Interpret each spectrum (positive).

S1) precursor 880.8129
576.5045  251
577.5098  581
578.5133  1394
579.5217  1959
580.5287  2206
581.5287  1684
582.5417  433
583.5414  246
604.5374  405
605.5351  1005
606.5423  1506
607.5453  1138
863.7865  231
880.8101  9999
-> Ion formula probably C55H108NO6+. The selected precursor is its M+2 isotope peak. (p = 0.59). Elutes at 10.7 min.

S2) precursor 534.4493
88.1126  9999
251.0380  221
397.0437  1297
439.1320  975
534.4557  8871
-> Small ions: 88.1126 C5H14N+. Ranked ion formulas (unconfirmed): C33H60NO4+ (51% of fragment height). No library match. Elutes at 5.6 min.

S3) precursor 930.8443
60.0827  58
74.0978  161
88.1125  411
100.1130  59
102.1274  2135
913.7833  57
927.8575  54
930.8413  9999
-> The ion is C59H112NO6+. Likely class: Glycerolipids. This scan alone may not settle the call. (p = 0.98). Elutes at 10.2 min.

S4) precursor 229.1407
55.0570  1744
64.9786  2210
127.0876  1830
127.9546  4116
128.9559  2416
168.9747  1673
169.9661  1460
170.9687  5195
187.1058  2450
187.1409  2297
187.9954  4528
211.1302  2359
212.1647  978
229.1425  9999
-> Mass differences fit H2O to 211.1302. Formula: undetermined. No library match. Elutes at 12.6 min.

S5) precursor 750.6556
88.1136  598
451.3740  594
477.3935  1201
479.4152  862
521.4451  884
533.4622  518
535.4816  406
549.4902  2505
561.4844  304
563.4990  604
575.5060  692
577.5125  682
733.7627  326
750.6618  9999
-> Ion formula probably C46H88NO6+. This scan alone may not settle the call. Elutes at 9.5 min.

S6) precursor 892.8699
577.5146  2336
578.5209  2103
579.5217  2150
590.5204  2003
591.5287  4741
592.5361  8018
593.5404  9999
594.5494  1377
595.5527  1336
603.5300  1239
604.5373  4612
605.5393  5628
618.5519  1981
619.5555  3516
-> Ion formula probably C57H114NO5+. Elutes at 10.8 min.

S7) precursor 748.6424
88.1126  604
449.3615  683 <C28H49O4+>
451.3673  657
475.3725  768
477.3799  525 <C29H51NO4+•>
503.4081  1214 <C32H55O4+>
531.4448  752
547.4755  663
575.4985  556
680.5922  941
680.6277  1590
688.6288  608
713.6248  688
748.6409  9999 <C46H86NO6+ (precursor)>
-> Ion formula probably C46H86NO6+. (p = 0.76). Elutes at 9.3 min.

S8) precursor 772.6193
184.0721  1504 <C5H15NO4P+>
631.5626  1307 <C41H75O4+>
770.1505  64
772.6149  9999 <C44H87NO7P+ (precursor)>
-> Likely formula C44H86NO7P ([M+H]+, ion C44H87NO7P+). This scan alone may not settle the call. (p = 0.87). Elutes at 7.6 min.

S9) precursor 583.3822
163.1078  303
219.1733  9999 <C15H23O+>
237.0853  304
510.2914  268
583.3837  6952 <C33H51N4O5+ (precursor)>
-> Ion formula probably C33H51N4O5+. (p = 0.57). Elutes at 5.8 min.
Ranked candidates for C33H47N3O5 [M+NH4]+: CC(C)(C)c1cc(Cn2c(=O)[nH]c(=O)n(Cc3cc(C(C)(C)C)c(O)c(C(C)(C)C)c3)c2=O)cc(C(C)(C)C)c1O (0.28); other (0.72)

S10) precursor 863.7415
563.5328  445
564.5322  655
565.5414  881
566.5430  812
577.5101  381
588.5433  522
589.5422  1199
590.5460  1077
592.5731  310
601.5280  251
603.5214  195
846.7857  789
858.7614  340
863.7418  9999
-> Ion formula probably C55H100NaO5+. Another ion of the same compound would help confirm this. Elutes at 10.8 min.

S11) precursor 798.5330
149.0221  311 <C8H5O3+>
184.0726  3276
185.0755  552
186.0786  442
219.1749  479
279.1582  306 <C16H23O4+>
391.2794  1135 <C22H40NaO4+>
656.5577  385
657.5092  382
657.5603  1430
686.3787  300
755.4994  1214 <C43H73NaO7P+>
785.5941  248
798.5401  9999 <C45H78NNaO7P+ (precursor)>
-> Ion formula probably C45H78NNaO7P+. Another ion of the same compound would help confirm this. (p = 0.90). Elutes at 7.2 min.

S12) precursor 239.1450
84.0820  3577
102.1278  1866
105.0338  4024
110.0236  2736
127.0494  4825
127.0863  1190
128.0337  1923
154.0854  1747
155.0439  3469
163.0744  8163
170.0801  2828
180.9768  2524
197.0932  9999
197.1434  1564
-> Formula: undetermined. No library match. Elutes at 12.7 min.

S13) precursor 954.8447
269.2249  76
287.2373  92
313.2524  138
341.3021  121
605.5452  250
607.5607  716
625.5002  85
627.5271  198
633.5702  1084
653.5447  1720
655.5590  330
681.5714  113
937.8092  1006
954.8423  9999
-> The ion is C61H112NO6+. This scan alone may not settle the call. Elutes at 10.8 min.

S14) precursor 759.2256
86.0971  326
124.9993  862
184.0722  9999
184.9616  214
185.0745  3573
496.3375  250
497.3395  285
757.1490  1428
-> Ranked ion formulas (unconfirmed): C35H44N4O9PS2+ (78% of fragment height). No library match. Elutes at 6.2 min.

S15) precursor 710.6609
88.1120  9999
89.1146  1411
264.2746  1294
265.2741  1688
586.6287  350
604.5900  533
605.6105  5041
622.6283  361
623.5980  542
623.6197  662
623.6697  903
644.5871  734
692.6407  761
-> Small ions: 88.1120 C5H14N+. Ranked ion formulas (unconfirmed): C44H88NO5+ (57% of fragment height). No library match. Elutes at 8.5 min.

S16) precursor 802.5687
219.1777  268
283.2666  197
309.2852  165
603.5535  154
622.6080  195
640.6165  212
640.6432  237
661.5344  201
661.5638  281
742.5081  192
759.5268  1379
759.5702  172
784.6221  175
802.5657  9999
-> Probably PE O-40:5, C45H82NO7P, as [M+Na]+. Elutes at 7.7 min.

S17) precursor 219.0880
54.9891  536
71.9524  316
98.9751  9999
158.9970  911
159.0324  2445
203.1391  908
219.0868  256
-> Likely metal adduct ion. (p = 0.71). Elutes at 7.1 min.

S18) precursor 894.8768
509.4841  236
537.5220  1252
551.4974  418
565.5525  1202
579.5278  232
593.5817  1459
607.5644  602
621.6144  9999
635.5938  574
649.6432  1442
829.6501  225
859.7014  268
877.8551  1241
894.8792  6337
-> Formula: undetermined. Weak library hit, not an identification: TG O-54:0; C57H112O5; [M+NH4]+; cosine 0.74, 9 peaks. Elutes at 11.8 min.

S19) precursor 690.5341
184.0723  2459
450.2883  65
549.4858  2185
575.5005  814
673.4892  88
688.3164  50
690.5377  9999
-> Ranked ion formulas (unconfirmed): C38H78NO5P2+ (89% of fragment height). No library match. Elutes at 6.2 min.

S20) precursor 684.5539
213.1618  507
293.2203  1089
311.2351  1327 <C22H31O+>
311.2487  612
339.2878  7529 <C21H39O3+>
385.2713  1647 <C25H37O3+>
411.3077  469 <C24H43O5+>
429.0856  479
537.4931  804
580.5146  558
649.4993  948
649.5341  1474
667.5164  2369
684.5565  9999 <C43H74NO5+ (precursor)>
-> Ion formula probably C43H74NO5+. Elutes at 7.6 min.

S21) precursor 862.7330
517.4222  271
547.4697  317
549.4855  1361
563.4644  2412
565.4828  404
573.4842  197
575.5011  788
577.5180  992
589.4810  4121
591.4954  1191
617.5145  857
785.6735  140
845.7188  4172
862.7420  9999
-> Ion formula probably C53H98NO7+. The selected precursor is its M+2 isotope peak. (p = 0.57). Elutes at 9.4 min.

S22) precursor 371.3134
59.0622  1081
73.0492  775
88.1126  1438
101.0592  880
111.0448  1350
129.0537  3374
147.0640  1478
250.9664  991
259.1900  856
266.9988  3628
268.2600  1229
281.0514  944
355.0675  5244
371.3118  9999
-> Small ions: 88.1126 C5H14N+. Formula: undetermined. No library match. Elutes at 13.2 min.

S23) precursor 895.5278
283.0167  643 <C6H13NaO9P+>
476.3082  140
539.2095  548
635.4893  414
719.4874  479
778.5433  1197
779.5541  279
794.4874  181
835.4447  124
835.4731  702 <C43H73NaO12P+>
835.5078  1704 <C44H77NaO11P+>
865.5312  126
892.3589  192
895.5280  9999 <C46H81NaO13P+ (precursor)>
-> Probably PI 37:4, C46H81O13P, as [M+Na]+. (p = 0.75). Elutes at 5.7 min.

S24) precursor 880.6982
253.1555  1025
551.4956  1084
575.4979  5019
581.4257  852
583.4371  1639
589.4218  1411
589.4659  996
606.4763  2302
607.4383  3245
607.4816  4593 <C36H65NO6+•>
791.5353  994
845.6620  9401 <C55H89O6+>
845.7094  1310
863.6728  9999 <C55H91O7+>
-> Ion formula probably C55H94NO7+. (p = 0.51). Elutes at 9.0 min.

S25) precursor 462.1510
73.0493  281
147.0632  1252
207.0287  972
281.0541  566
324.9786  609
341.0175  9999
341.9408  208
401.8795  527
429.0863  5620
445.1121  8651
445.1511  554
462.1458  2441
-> Likely siloxane background ion. (p = 0.95). Elutes at 11.2 min.

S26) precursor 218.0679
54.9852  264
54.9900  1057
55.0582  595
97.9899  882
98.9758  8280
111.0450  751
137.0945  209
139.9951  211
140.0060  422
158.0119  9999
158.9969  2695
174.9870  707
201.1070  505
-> Reads as calcium adduct ion (CaC7H16NO4+). (p = 0.62). Elutes at 11.1 min.

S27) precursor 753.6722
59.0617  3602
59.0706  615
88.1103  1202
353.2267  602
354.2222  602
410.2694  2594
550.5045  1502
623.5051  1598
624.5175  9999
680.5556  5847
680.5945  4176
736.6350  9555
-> Ion formula probably C45H89N2O6+. Another ion of the same compound would help confirm this. Elutes at 9.5 min.

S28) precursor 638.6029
283.2621  1075 <C18H35O2+>
311.2938  1389 <C20H39O2+>
509.1741  53
621.3105  185
621.4102  133
621.4390  88
636.5756  69
638.6049  9999 <C40H80NO4+ (precursor)>
-> The ion is C40H80NO4+. This scan alone may not settle the call. (p = 0.90). Elutes at 7.0 min.

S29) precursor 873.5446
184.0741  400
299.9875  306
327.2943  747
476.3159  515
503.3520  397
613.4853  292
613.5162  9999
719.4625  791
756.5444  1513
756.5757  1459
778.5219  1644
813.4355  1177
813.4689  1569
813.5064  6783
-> The ion is C46H82O13P+. This scan alone may not settle the call. Elutes at 5.7 min.

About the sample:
Source given for the study: Homo sapiens
Title: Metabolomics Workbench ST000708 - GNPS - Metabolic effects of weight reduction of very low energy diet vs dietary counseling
